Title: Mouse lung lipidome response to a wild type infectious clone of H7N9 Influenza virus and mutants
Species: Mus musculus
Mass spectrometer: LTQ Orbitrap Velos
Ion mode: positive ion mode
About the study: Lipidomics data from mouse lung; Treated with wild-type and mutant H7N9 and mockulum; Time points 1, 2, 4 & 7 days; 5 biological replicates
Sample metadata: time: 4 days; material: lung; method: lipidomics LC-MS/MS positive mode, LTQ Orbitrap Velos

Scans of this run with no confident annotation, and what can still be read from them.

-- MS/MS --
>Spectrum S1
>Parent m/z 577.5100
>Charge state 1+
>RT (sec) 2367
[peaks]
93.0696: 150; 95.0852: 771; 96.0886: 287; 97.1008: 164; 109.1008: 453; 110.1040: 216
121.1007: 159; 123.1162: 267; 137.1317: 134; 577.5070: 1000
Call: Fragments with one fitting formula: 137.1317 C10H17+, 123.1162 C9H15+, 121.1007 C9H13+, 109.1008 C8H13+, 97.1008 C7H13+, 95.0852 C7H11+, 93.0696 C7H9+.

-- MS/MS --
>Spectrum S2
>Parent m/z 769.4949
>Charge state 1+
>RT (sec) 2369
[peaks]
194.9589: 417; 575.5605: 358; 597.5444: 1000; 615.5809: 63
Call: Ion formula probably C40H75NaO10P+.

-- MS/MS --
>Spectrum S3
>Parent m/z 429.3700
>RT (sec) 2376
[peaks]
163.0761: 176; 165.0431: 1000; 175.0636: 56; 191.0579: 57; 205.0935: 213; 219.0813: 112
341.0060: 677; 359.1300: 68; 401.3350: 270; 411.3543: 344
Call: Ion formula probably C29H49O2+. Some main peaks are unassigned, so the spectrum may be mixed.

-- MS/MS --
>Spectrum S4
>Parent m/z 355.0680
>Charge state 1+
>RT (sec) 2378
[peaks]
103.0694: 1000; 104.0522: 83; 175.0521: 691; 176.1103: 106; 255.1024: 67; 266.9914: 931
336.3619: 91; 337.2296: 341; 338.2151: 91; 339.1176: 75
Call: Likely siloxane background ion. This scan alone may not settle the call.

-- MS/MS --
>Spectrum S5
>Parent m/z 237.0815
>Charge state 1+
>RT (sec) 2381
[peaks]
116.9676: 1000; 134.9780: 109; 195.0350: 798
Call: Reads as calcium adduct ion (CaC8H21O3S+).

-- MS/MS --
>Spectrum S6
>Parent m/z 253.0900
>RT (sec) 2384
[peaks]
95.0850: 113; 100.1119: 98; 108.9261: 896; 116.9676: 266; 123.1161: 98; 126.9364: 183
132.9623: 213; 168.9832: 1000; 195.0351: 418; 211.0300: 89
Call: Fragments with one fitting formula: 123.1161 C9H15+, 95.0850 C7H11+.

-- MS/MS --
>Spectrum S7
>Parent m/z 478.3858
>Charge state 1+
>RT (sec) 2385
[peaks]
95.0847: 186 C7H11+; 100.1115: 167 C6H14N+; 137.1320: 372 C10H17+; 149.0224: 642 C8H5O3+; 154.1579: 1000 C10H20N+; 155.1423: 198 C10H19O+
156.1738: 606 C10H22N+; 172.1686: 742 C10H22NO+; 237.0771: 289; 460.3391: 941
Call: Ion formula probably C29H52NO4+. This scan alone may not settle the call.

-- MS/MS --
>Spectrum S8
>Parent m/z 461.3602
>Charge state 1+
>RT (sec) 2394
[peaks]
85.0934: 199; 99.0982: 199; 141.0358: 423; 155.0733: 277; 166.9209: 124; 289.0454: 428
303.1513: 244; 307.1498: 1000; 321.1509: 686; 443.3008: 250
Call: Ion formula C29H49O4+; adduct and structure open. This scan alone may not settle the call. Some main peaks are unassigned, so the spectrum may be mixed.

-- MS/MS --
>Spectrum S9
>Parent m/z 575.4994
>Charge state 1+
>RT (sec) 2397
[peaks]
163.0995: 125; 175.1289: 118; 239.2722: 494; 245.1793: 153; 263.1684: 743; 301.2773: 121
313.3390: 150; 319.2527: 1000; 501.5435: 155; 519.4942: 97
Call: Ion formula C37H67O4+; adduct and structure open. This scan alone may not settle the call.

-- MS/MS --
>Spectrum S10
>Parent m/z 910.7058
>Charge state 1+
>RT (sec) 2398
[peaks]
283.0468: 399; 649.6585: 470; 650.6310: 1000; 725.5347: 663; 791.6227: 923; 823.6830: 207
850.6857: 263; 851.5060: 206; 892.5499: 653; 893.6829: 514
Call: Losses from the precursor: NH3 to 893.6829, C2H4O2 to 850.6857.

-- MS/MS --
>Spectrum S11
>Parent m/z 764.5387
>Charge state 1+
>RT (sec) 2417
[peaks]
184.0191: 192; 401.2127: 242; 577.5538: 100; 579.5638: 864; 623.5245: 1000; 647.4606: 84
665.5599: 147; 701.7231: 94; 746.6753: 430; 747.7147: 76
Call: Ion formula probably C40H79NO10P+.

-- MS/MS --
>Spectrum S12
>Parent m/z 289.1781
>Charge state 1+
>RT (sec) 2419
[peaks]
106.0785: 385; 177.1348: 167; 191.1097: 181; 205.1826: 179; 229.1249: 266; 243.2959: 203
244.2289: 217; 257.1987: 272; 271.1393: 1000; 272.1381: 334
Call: Ion formula probably C18H25O3+. Some main peaks are unassigned, so the spectrum may be mixed.

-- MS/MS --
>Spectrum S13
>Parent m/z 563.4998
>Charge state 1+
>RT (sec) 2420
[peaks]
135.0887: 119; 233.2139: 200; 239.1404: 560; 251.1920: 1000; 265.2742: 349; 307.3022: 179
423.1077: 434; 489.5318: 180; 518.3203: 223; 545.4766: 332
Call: Ion formula C36H67O4+; adduct and structure open. This scan alone may not settle the call. Some main peaks are unassigned, so the spectrum may be mixed.

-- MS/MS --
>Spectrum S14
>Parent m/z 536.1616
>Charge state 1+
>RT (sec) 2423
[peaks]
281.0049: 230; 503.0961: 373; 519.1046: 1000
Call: Likely siloxane background ion. This scan alone may not settle the call.

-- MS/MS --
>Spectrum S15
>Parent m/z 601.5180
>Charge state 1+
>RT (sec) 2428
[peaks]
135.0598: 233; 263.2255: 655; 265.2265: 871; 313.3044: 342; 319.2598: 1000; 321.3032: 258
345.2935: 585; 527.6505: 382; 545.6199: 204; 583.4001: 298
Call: Ion formula probably C39H69O4+. This scan alone may not settle the call. Some main peaks are unassigned, so the spectrum may be mixed.

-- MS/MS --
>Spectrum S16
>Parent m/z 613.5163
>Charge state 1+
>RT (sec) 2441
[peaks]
91.0539: 218 C7H7+; 95.0852: 325 C7H11+; 119.0850: 224 C9H11+; 203.1786: 174 C15H23+; 313.1189: 206; 327.2877: 1000 C20H39O3+
356.0690: 231; 357.0659: 264; 358.0658: 235; 613.5133: 273 C40H69O4+ (precursor)
Call: Ion formula probably C40H69O4+.

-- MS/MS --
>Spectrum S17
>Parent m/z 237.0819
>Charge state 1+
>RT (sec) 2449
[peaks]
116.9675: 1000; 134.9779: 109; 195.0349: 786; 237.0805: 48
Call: Reads as calcium adduct ion (CaC8H21O3S+).

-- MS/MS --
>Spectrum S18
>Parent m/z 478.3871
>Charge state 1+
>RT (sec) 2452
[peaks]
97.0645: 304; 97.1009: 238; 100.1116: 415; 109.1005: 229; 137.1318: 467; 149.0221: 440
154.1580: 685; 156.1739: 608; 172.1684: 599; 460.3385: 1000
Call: Fragments with one fitting formula: 156.1739 C10H22N+, 154.1580 C10H20N+, 137.1318 C10H17+, 109.1005 C8H13+, 100.1116 C6H14N+, 97.1009 C7H13+, 97.0645 C6H9O+.

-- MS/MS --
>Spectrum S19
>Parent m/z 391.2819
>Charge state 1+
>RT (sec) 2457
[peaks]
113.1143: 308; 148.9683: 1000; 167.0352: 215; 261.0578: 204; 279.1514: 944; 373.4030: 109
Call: Likely formula C24H38O4 ([M+H]+, ion C24H39O4+). Some main peaks are unassigned, so the spectrum may be mixed.

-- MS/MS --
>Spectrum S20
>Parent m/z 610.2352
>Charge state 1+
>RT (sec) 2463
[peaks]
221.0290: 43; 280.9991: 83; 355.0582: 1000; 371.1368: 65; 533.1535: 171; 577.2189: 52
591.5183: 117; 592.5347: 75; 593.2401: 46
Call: Likely siloxane background ion. This scan alone may not settle the call.

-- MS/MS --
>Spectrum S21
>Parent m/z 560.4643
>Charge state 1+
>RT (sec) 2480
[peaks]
421.3485: 63; 430.3925: 55; 461.3960: 1000 C30H53O3+ (loss of C5H9NO); 479.3815: 97; 497.2907: 83; 502.5768: 65
514.4514: 57; 515.3291: 227; 542.5260: 337; 543.4320: 200
Call: Ion formula probably C35H62NO4+.

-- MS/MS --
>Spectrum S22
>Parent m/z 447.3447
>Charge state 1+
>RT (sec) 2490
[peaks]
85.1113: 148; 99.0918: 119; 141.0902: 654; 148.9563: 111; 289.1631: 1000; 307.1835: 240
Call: Ion formula probably C28H47O4+. Some main peaks are unassigned, so the spectrum may be mixed.

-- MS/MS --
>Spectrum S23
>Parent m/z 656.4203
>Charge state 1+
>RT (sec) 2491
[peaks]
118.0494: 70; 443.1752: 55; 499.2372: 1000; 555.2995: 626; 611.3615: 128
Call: Losses from the precursor: C2H7N to 611.3615. Fragments with one fitting formula: 118.0494 C4H8NO3+. Ranked ion formulas (unconfirmed): C31H62NO13+ (score 0.20, explains 100%).

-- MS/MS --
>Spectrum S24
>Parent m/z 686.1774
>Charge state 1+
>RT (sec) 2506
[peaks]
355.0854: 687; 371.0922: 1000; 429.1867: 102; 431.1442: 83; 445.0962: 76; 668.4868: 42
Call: Likely siloxane background ion. This scan alone may not settle the call.

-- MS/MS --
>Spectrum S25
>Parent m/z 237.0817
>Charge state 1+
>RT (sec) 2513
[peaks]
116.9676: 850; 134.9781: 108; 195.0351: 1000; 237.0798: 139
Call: Reads as calcium adduct ion (CaC8H21O3S+).

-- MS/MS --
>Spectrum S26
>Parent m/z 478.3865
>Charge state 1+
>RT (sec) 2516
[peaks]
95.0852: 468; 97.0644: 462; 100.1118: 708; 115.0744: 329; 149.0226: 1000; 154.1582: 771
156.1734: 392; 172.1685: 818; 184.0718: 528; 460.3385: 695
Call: Fragments with one fitting formula: 156.1734 C10H22N+, 154.1582 C10H20N+, 100.1118 C6H14N+, 97.0644 C6H9O+, 95.0852 C7H11+.

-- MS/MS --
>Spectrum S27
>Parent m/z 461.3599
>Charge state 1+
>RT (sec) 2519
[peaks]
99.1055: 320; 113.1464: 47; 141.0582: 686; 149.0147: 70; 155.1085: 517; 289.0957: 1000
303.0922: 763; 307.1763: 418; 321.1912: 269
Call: Ion formula probably C29H49O4+. This ion alone may not settle the call. Some main peaks are unassigned, so the spectrum may be mixed.

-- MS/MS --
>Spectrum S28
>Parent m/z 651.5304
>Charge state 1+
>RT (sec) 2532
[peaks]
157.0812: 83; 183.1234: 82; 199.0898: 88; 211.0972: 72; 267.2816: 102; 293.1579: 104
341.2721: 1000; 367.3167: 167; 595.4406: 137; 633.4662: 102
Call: Ion formula C43H71O4+; adduct and structure open. This scan alone may not settle the call. Some main peaks are unassigned, so the spectrum may be mixed.

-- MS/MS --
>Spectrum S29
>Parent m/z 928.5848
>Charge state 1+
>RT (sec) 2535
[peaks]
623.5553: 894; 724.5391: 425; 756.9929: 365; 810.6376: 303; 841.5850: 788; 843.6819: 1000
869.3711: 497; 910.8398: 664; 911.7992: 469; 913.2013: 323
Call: Ion formula probably C49H87NO13P+. This scan alone may not settle the call.

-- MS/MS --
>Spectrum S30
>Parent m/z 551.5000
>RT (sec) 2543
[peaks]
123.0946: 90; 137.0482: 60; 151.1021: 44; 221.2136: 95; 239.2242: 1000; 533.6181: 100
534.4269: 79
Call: Ion formula probably C35H67O4+. This scan alone may not settle the call.

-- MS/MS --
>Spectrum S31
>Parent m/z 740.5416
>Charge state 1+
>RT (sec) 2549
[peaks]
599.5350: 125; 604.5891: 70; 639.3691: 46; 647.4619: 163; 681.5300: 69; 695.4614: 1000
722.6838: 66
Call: Ion formula probably C38H79NO10P+. This ion alone may not settle the call. Some main peaks are unassigned, so the spectrum may be mixed.

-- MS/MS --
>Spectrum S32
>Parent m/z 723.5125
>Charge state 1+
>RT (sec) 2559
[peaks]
146.9811: 148; 184.0726: 109 C9H12O4+•; 540.4713: 1000; 664.4642: 352
Call: Ion formula probably C38H76O10P+. This ion alone may not settle the call.

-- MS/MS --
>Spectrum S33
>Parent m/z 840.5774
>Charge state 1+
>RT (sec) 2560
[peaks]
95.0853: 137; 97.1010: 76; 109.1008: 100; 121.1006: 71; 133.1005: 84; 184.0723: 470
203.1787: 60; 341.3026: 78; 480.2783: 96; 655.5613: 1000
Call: Fragments with one fitting formula: 133.1005 C10H13+, 121.1006 C9H13+, 109.1008 C8H13+, 97.1010 C7H13+, 95.0853 C7H11+.

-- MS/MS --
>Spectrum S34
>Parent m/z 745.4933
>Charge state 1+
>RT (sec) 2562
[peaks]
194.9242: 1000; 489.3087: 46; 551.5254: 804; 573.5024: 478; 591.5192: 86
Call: Ion formula probably C38H75NaO10P+. This scan alone may not settle the call.
